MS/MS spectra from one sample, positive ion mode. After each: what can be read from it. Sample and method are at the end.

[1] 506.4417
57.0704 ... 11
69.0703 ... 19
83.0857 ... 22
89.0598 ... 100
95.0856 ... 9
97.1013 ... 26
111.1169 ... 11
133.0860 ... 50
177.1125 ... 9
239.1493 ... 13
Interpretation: [M+NH4]+ of C28H56O6; a weak lead is CCCCCCCCC=CCCCCCCCCOCCOCCOCCOCCOCCO or something close to it. Likely class: Organooxygen compounds. tR 2.9 min.
Candidates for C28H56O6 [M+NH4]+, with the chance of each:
- CCCCCCCCC=CCCCCCCCCOCCOCCOCCOCCOCCO 0.60
- not listed 0.40
Fragment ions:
- 57.0704 C4H9+
- 69.0703 C5H9+
- 83.0857 C6H11+
- 95.0856 C7H11+
- 97.1013 C7H13+
- 111.1169 C8H15+
- 239.1493 C10H23O6+

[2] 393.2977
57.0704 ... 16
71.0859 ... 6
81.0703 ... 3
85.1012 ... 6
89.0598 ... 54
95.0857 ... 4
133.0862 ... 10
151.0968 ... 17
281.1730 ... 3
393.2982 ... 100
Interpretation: [M+Na]+ of C22H42O4; best candidate, uncertain: Di(2-ethylhexyl) adipate, CCCCC(CC)COC(=O)CCCCC(=O)OCC(CC)CCCC. Likely class: Fatty Acyls. This ion alone may not settle the call. tR 2.9 min.
Fragment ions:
- 57.0704 C4H9+
- 71.0859 C5H11+
- 81.0703 C6H9+
- 85.1012 C6H13+
- 95.0857 C7H11+
- 151.0968 C6H15O4+
- 281.1730 C14H26NaO4+
- 393.2982 C22H42NaO4+ (precursor)

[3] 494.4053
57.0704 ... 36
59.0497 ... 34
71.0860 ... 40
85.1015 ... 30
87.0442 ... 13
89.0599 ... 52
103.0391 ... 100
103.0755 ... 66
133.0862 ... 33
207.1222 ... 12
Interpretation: Candidate ion formulas, none certain: C26H56NO7+ (87% of fragment height). The first would be C26H52O7 as [M+NH4]+. Assuming C26H56NO7+: fragment formulas: 207.1222 C9H19O5+, 103.0755 C5H11O2+, 103.0391 C4H7O3+, 87.0442 C4H7O2+, 85.1015 C6H13+, 71.0860 C5H11+, 59.0497 C3H7O+, 57.0704 C4H9+. tR 2.9 min.

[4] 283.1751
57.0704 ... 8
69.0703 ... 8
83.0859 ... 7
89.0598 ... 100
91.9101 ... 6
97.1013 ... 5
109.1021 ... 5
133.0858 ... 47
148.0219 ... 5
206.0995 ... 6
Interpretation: [M+H]+ of C12H26O7, probably Hexaethylene glycol, OCCOCCOCCOCCOCCOCCO. tR 3.0 min.
Candidates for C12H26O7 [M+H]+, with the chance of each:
- Hexaethylene glycol, OCCOCCOCCOCCOCCOCCO 0.90
- not listed 0.10
Fragment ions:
- 57.0704 C4H9+
- 69.0703 C5H9+
- 83.0859 C6H11+
- 89.0598 C4H9O2+
- 97.1013 C7H13+
- 109.1021 C8H13+
- 133.0858 C6H13O3+

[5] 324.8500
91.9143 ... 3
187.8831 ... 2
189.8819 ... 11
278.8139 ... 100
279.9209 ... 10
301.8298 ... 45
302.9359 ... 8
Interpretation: Reads as inorganic or metal-containing ion. tR 3.5 min.

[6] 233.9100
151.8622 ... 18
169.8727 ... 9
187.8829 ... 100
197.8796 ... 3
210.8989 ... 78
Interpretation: Reads as inorganic or metal-containing ion. tR 3.4 min.

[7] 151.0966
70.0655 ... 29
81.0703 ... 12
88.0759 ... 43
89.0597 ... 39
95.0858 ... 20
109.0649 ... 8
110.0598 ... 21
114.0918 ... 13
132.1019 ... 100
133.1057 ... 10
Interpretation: Small ions: 114.0918 C6H12NO+, 89.0597 C4H9O2+, 88.0759 C4H10NO+, 70.0655 C4H8N+. Often a marker: 89.0597 (polyethylene glycol unit), 70.0655 (proline immonium); isomers are possible. tR 3.0 min.

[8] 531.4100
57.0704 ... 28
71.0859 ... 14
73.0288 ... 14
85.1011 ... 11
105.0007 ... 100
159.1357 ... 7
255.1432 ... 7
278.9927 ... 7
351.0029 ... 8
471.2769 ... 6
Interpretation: Tentative composition C30H59O5S+. This scan alone may not settle the call. tR 3.4 min.
Candidates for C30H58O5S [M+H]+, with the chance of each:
- Didodecyl 3,3'-sulphinylbispropionate, CCCCCCCCCCCCOC(=O)CC[S+]([O-])CCC(=O)OCCCCCCCCCCCC 0.18
- not listed 0.82
Fragment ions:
- 57.0704 C4H9+
- 71.0859 C5H11+
- 73.0288 C3H5O2+
- 85.1011 C6H13+
- 105.0007 C3H5O2S+

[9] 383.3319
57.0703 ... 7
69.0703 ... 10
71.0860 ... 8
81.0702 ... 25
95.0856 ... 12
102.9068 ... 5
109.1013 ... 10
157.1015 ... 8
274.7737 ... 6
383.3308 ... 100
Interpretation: Tentative composition C27H43O+. tR 3.0 min.
Candidates, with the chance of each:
- 3,5-cholestadien-7-one, CC(C)CCCC(C)C1CCC2C3C(=O)C=C4C=CCCC4(C)C3CCC12C as [M+H]+ 0.20
- CC(C)CCCC(C)C1CCC2C3C(C=O)=C4C=CCCC4(C)C3CCC12C as [M+H]+ 0.06
- 7-Oxocholesterol, CC(C)CCCC(C)C1CCC2C3C(=O)C=C4CC(O)CCC4(C)C3CCC12C as [M+H-H2O]+ 0.04
- not listed 0.70
Fragment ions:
- 57.0703 C4H9+
- 69.0703 C5H9+
- 71.0860 C5H11+
- 81.0702 C6H9+
- 95.0856 C7H11+
- 109.1013 C8H13+
- 157.1015 C12H13+
- 383.3308 C27H43O+ (precursor)

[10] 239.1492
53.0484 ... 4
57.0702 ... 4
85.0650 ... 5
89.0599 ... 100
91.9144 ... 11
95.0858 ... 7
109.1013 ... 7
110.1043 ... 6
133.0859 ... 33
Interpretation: Likely pentaethylene glycol, OCCOCCOCCOCCOCCO or a close isomer (C10H22O6, [M+H]+). tR 3.2 min.
Candidates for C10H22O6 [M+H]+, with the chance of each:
- pentaethylene glycol, OCCOCCOCCOCCOCCO 0.44
- not listed 0.56
Fragment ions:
- 57.0702 C4H9+
- 85.0650 C5H9O+
- 89.0599 C4H9O2+
- 95.0858 C7H11+
- 109.1013 C8H13+
- 133.0859 C6H13O3+

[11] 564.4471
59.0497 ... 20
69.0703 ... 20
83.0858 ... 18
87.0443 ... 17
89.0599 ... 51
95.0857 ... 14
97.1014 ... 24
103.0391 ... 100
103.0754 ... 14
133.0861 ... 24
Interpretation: Candidate ion formulas, none certain: C30H62NO8+ (100% of fragment height). The first would be C30H58O8 as [M+NH4]+. Assuming C30H62NO8+: fragments: 103.0754 C5H11O2+, 103.0391 C4H7O3+, 97.1014 C7H13+, 95.0857 C7H11+, 87.0443 C4H7O2+, 83.0858 C6H11+, 69.0703 C5H9+, 59.0497 C3H7O+. tR 3.3 min.

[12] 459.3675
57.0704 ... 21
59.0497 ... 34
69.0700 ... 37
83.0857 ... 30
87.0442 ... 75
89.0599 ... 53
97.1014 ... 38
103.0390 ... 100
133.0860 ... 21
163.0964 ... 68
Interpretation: Tentative composition C26H51O6+. tR 3.4 min.
Fragment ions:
- 57.0704 C4H9+
- 59.0497 C3H7O+
- 69.0700 C5H9+
- 83.0857 C6H11+
- 87.0442 C4H7O2+
- 97.1014 C7H13+
- 103.0390 C4H7O3+
- 163.0964 C7H15O4+

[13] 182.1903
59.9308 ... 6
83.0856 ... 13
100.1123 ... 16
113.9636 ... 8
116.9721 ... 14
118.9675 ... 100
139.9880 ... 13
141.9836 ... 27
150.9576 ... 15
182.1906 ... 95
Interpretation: The ion is C12H24N+. Some main peaks are unassigned, so the spectrum may be mixed. tR 3.2 min.

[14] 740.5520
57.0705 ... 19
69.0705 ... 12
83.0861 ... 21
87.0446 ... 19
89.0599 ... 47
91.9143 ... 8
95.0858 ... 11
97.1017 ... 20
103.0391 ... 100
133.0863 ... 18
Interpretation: [M+NH4]+ of C38H74O12; a weak lead is CCCCCCCCC=CCCCCCCCCOCCOCCOCCOCCOCCOCCOCCOCCOCCOCC(=O)O or something close to it. tR 3.4 min.
Candidates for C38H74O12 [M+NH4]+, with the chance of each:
- CCCCCCCCC=CCCCCCCCCOCCOCCOCCOCCOCCOCCOCCOCCOCCOCC(=O)O 0.31
- not listed 0.69
Fragment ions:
- 57.0705 C4H9+
- 69.0705 C5H9+
- 83.0861 C6H11+
- 87.0446 C4H7O2+
- 89.0599 C4H9O2+
- 95.0858 C7H11+
- 97.1017 C7H13+
- 103.0391 C4H7O3+
- 133.0863 C6H13O3+

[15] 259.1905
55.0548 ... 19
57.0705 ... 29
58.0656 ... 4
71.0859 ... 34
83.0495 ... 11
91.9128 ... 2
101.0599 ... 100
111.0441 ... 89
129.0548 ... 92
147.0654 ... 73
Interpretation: Likely Mono(2-ethylhexyl) adipate, CCCCC(CC)COC(=O)CCCCC(=O)O or a close isomer (C14H26O4, [M+H]+). Likely class: Fatty Acyls. tR 3.0 min.
Candidates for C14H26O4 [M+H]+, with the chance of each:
- Mono(2-ethylhexyl) adipate, CCCCC(CC)COC(=O)CCCCC(=O)O 0.30
- Diisobutyl adipate, CC(C)COC(=O)CCCCC(=O)OCC(C)C 0.04
- not listed 0.66
Fragment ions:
- 55.0548 C4H7+
- 57.0705 C4H9+
- 71.0859 C5H11+
- 83.0495 C5H7O+
- 101.0599 C5H9O2+
- 111.0441 C6H7O2+
- 129.0548 C6H9O3+
- 147.0654 C6H11O4+

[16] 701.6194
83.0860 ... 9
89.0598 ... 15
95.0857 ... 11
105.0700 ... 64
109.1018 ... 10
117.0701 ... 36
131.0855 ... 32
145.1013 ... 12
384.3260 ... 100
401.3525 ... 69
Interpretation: Tentative composition C44H81N2O4+. tR 3.0 min.
Candidates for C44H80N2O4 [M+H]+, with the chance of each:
- CCCCCCC(O)CCCCCCCCCCC(=O)NCc1cccc(CNC(=O)CCCCCCCCCCC(O)CCCCCC)c1 0.32
- CCCCCCC(O)CCCCCCCCCCC(=O)NCc1ccc(CNC(=O)CCCCCCCCCCC(O)CCCCCC)cc1 0.08
- CCC(O)CCCCCCCCCCCCCCC(=O)NCc1cccc(CNC(=O)CCCCCCCCCCCCCCC(O)CC)c1 0.03
- CCCC(O)CCCCCCCCCCCCCC(=O)NCc1cccc(CNC(=O)CCCCCCCCCCCCCC(O)CCC)c1 0.03
- not listed 0.54
Fragment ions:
- 83.0860 C6H11+
- 95.0857 C7H11+
- 105.0700 C8H9+
- 109.1018 C8H13+
- 117.0701 C9H9+
- 131.0855 C10H11+
- 145.1013 C11H13+
- 384.3260 C26H42NO+
- 401.3525 C26H45N2O+

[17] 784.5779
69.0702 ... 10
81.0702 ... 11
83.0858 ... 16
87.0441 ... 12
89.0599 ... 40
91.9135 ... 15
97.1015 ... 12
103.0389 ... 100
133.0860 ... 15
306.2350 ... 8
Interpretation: [M+NH4]+ of C40H78O13; a weak lead is CCCCCCCCC=CCCCCCCCCOCCOCCOCCOCCOCCOCCOCCOCCOCCOCCOCC(=O)O or something close to it. Likely class: Carboxylic acids and derivatives. tR 3.4 min.
Candidates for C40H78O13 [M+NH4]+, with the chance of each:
- CCCCCCCCC=CCCCCCCCCOCCOCCOCCOCCOCCOCCOCCOCCOCCOCCOCC(=O)O 0.41
- not listed 0.59
Fragment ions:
- 69.0702 C5H9+
- 81.0702 C6H9+
- 83.0858 C6H11+
- 87.0441 C4H7O2+
- 89.0599 C4H9O2+
- 97.1015 C7H13+
- 103.0389 C4H7O3+
- 133.0860 C6H13O3+

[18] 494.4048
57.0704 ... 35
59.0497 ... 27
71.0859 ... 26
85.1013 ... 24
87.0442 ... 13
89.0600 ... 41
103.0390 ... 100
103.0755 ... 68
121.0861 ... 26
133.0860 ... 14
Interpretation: Candidate ion formulas, none certain: C26H56NO7+ (89% of fragment height). The first would be C26H52O7 as [M+NH4]+. Assuming C26H56NO7+: fragments: 121.0861 C5H13O3+, 103.0755 C5H11O2+, 103.0390 C4H7O3+, 87.0442 C4H7O2+, 85.1013 C6H13+, 71.0859 C5H11+, 59.0497 C3H7O+, 57.0704 C4H9+. tR 3.4 min.

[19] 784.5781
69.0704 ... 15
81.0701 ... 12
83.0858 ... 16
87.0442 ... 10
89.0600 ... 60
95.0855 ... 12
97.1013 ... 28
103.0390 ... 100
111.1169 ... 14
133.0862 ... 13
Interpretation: [M+NH4]+ of C40H78O13; a weak lead is CCCCCCCCC=CCCCCCCCCOCCOCCOCCOCCOCCOCCOCCOCCOCCOCCOCC(=O)O or something close to it. tR 2.9 min.
Candidates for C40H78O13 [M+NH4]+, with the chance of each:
- CCCCCCCCC=CCCCCCCCCOCCOCCOCCOCCOCCOCCOCCOCCOCCOCCOCC(=O)O 0.42
- not listed 0.58
Fragment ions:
- 69.0704 C5H9+
- 81.0701 C6H9+
- 83.0858 C6H11+
- 87.0442 C4H7O2+
- 89.0600 C4H9O2+
- 95.0855 C7H11+
- 97.1013 C7H13+
- 103.0390 C4H7O3+
- 111.1169 C8H15+
- 133.0862 C6H13O3+

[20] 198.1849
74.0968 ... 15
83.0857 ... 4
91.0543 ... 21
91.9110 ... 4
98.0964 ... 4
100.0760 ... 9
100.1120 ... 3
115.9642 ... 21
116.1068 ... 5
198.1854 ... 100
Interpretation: Tentative composition C12H24NO+. tR 3.5 min.
Fragment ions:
- 74.0968 C4H12N+
- 83.0857 C6H11+
- 91.0543 C7H7+
- 98.0964 C6H12N+
- 100.0760 C5H10NO+
- 100.1120 C6H14N+
- 116.1068 C6H14NO+
- 198.1854 C12H24NO+ (precursor)

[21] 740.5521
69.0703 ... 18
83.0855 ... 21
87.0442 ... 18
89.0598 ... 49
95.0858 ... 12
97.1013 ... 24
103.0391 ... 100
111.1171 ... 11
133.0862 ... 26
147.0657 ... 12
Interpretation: [M+NH4]+ of C38H74O12; a weak lead is CCCCCCCCC=CCCCCCCCCOCCOCCOCCOCCOCCOCCOCCOCCOCCOCC(=O)O or something close to it. tR 2.9 min.
Candidates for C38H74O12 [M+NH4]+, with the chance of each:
- CCCCCCCCC=CCCCCCCCCOCCOCCOCCOCCOCCOCCOCCOCCOCCOCC(=O)O 0.32
- not listed 0.68
Fragment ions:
- 69.0703 C5H9+
- 83.0855 C6H11+
- 87.0442 C4H7O2+
- 89.0598 C4H9O2+
- 95.0858 C7H11+
- 97.1013 C7H13+
- 103.0391 C4H7O3+
- 111.1171 C8H15+
- 133.0862 C6H13O3+
- 147.0657 C6H11O4+

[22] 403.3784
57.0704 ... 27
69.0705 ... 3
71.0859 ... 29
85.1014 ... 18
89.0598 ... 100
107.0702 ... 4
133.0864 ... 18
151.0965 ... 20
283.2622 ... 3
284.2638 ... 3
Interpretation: [M+H]+ of C24H50O4; a weak lead is 2-[2-(2-octadecoxyethoxy)ethoxy]ethanol, CCCCCCCCCCCCCCCCCCOCCOCCOCCO or something close to it. Likely class: Organooxygen compounds. tR 3.2 min.
Candidates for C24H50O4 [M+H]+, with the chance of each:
- 2-[2-(2-octadecoxyethoxy)ethoxy]ethanol, CCCCCCCCCCCCCCCCCCOCCOCCOCCO 0.42
- not listed 0.58
Fragment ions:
- 57.0704 C4H9+
- 71.0859 C5H11+
- 85.1014 C6H13+
- 151.0965 C6H15O4+

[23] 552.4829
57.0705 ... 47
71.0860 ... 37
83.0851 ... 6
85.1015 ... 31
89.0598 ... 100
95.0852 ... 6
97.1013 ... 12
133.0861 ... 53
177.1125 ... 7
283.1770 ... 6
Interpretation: [M+NH4]+ of C30H62O7; a weak lead is CCCCCCCCCCCCCCCCCCOCCOCCOCCOCCOCCOCCO or something close to it. Likely class: Organooxygen compounds. tR 3.1 min.
Candidates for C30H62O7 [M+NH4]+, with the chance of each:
- CCCCCCCCCCCCCCCCCCOCCOCCOCCOCCOCCOCCO 0.66
- not listed 0.34
Fragment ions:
- 57.0705 C4H9+
- 71.0860 C5H11+
- 83.0851 C6H11+
- 85.1015 C6H13+
- 95.0852 C7H11+
- 97.1013 C7H13+

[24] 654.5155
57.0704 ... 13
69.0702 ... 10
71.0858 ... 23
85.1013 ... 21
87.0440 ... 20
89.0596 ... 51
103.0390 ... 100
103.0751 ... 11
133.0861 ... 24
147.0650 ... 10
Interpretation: [M+NH4]+ of C34H68O10; a weak lead is CCCCCCCCCCCCCCCCCCOCCOCCOCCOCCOCCOCCOCCOCC(=O)O or something close to it. Likely class: Carboxylic acids and derivatives. tR 3.0 min.
Candidates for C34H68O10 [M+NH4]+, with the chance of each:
- CCCCCCCCCCCCCCCCCCOCCOCCOCCOCCOCCOCCOCCOCC(=O)O 0.57
- not listed 0.43
Fragment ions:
- 57.0704 C4H9+
- 69.0702 C5H9+
- 71.0858 C5H11+
- 85.1013 C6H13+
- 87.0440 C4H7O2+
- 103.0390 C4H7O3+
- 103.0751 C5H11O2+
- 147.0650 C6H11O4+

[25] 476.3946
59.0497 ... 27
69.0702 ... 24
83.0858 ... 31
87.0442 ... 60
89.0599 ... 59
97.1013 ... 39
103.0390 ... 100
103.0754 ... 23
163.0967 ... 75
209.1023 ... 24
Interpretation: Tentative composition C26H54NO6+. tR 3.3 min.
Fragment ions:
- 59.0497 C3H7O+
- 69.0702 C5H9+
- 83.0858 C6H11+
- 87.0442 C4H7O2+
- 97.1013 C7H13+
- 103.0390 C4H7O3+
- 103.0754 C5H11O2+
- 163.0967 C7H15O4+
- 209.1023 C8H17O6+

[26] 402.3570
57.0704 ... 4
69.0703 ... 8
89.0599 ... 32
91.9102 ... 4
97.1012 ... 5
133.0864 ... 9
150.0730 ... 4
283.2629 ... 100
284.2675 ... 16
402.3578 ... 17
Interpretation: Tentative composition C23H48NO4+. tR 3.5 min.
Candidates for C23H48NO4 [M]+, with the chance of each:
- 2-hexadecanoyloxyethyl-bis(2-hydroxyethyl)-methylazanium, CCCCCCCCCCCCCCCC(=O)OCC[N+](C)(CCO)CCO 0.30
- not listed 0.70
Fragment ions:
- 57.0704 C4H9+
- 69.0703 C5H9+
- 97.1012 C7H13+
- 283.2629 C18H35O2+
- 402.3578 C23H48NO4+ (precursor)

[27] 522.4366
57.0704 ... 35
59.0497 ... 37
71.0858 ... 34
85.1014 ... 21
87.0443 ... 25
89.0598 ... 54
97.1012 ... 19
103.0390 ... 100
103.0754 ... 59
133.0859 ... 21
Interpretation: [M+NH4]+ of C28H56O7; a weak lead is CCCCCCCCCCCCCCCCCCOCCOCCOCCOCCOCC(=O)O or something close to it. tR 3.0 min.
Candidates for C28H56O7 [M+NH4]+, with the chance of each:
- CCCCCCCCCCCCCCCCCCOCCOCCOCCOCCOCC(=O)O 0.39
- not listed 0.61
Fragment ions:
- 57.0704 C4H9+
- 59.0497 C3H7O+
- 71.0858 C5H11+
- 85.1014 C6H13+
- 87.0443 C4H7O2+
- 97.1012 C7H13+
- 103.0390 C4H7O3+
- 103.0754 C5H11O2+

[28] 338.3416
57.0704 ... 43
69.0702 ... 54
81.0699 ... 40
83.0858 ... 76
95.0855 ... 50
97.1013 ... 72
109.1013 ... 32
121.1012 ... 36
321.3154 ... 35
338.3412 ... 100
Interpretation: C22H44NO+; most likely C22H43NO as [M+H]+. No structure assigned. Likely class: Fatty Acyls. tR 3.2 min.
Fragment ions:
- 57.0704 C4H9+
- 69.0702 C5H9+
- 81.0699 C6H9+
- 83.0858 C6H11+
- 95.0855 C7H11+
- 97.1013 C7H13+
- 109.1013 C8H13+
- 121.1012 C9H13+
- 321.3154 C22H41O+
- 338.3412 C22H44NO+ (precursor)

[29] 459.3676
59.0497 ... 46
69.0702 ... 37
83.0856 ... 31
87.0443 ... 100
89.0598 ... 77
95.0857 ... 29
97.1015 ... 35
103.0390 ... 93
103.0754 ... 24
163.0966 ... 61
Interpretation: Tentative composition C26H51O6+. tR 2.9 min.
Fragment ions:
- 59.0497 C3H7O+
- 69.0702 C5H9+
- 83.0856 C6H11+
- 87.0443 C4H7O2+
- 95.0857 C7H11+
- 97.1015 C7H13+
- 103.0390 C4H7O3+
- 103.0754 C5H11O2+
- 163.0966 C7H15O4+

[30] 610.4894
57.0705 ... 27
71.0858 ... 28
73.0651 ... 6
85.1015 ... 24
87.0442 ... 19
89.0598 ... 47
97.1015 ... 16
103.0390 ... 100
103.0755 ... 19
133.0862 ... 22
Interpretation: Likely CCCCCCCCCCCCCCCCCCOCCOCCOCCOCCOCCOCCOCC(=O)O or a close isomer (C32H64O9, [M+NH4]+). tR 3.0 min.
Candidates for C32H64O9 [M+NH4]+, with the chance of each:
- CCCCCCCCCCCCCCCCCCOCCOCCOCCOCCOCCOCCOCC(=O)O 0.70
- not listed 0.30
Fragment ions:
- 57.0705 C4H9+
- 71.0858 C5H11+
- 73.0651 C4H9O+
- 85.1015 C6H13+
- 87.0442 C4H7O2+
- 97.1015 C7H13+
- 103.0390 C4H7O3+
- 103.0755 C5H11O2+

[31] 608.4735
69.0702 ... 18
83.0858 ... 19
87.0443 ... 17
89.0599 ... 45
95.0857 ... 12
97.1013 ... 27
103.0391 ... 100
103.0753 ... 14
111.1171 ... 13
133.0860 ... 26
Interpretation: Tentative composition C32H66NO9+. tR 3.3 min.
Candidates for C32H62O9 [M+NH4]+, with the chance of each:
- CCCCCCCCC=CCCCCCCCCOCCOCCOCCOCCOCCOCCOCC(=O)O (in silico) 0.21
- not listed 0.79
Fragment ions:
- 69.0702 C5H9+
- 83.0858 C6H11+
- 87.0443 C4H7O2+
- 95.0857 C7H11+
- 97.1013 C7H13+
- 103.0391 C4H7O3+
- 103.0753 C5H11O2+
- 111.1171 C8H15+

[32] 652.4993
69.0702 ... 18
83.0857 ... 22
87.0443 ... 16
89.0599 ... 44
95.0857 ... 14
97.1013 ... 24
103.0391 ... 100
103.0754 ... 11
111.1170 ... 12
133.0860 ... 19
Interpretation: C34H70NO10+; most likely C34H66O10 as [M+NH4]+. No structure assigned. tR 3.4 min.
Candidates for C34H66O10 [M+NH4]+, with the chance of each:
- CCCCCCCCC=CCCCCCCCCOCCOCCOCCOCCOCCOCCOCCOCC(=O)O (in silico) 0.21
- not listed 0.79
Fragment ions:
- 69.0702 C5H9+
- 83.0857 C6H11+
- 87.0443 C4H7O2+
- 95.0857 C7H11+
- 97.1013 C7H13+
- 103.0391 C4H7O3+
- 103.0754 C5H11O2+
- 111.1170 C8H15+

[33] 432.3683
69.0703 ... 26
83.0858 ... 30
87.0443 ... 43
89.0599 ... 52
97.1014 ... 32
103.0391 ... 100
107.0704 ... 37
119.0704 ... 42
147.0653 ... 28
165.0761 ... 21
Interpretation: C24H50NO5+; most likely C24H46O5 as [M+NH4]+. No structure assigned. tR 3.4 min.
Fragment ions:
- 69.0703 C5H9+
- 83.0858 C6H11+
- 87.0443 C4H7O2+
- 97.1014 C7H13+
- 103.0391 C4H7O3+
- 107.0704 C4H11O3+
- 119.0704 C5H11O3+
- 147.0653 C6H11O4+
- 165.0761 C6H13O5+

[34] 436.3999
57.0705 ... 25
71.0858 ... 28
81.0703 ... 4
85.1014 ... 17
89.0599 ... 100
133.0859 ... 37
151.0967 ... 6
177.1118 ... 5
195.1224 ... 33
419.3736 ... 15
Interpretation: Likely 2-[2-[2-(2-hexadecoxyethoxy)ethoxy]ethoxy]ethanol, CCCCCCCCCCCCCCCCOCCOCCOCCOCCO or a close isomer (C24H50O5, [M+NH4]+). Likely class: Organooxygen compounds. tR 2.9 min.
Candidates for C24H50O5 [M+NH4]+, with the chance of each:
- 2-[2-[2-(2-hexadecoxyethoxy)ethoxy]ethoxy]ethanol, CCCCCCCCCCCCCCCCOCCOCCOCCOCCO 0.70
- not listed 0.30
Fragment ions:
- 57.0705 C4H9+
- 71.0858 C5H11+
- 85.1014 C6H13+
- 151.0967 C6H15O4+
- 195.1224 C8H19O5+
- 419.3736 C24H51O5+

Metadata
MS platform: Q Exactive
Run type: blank
Study: ONR Primary - Rat - fecal
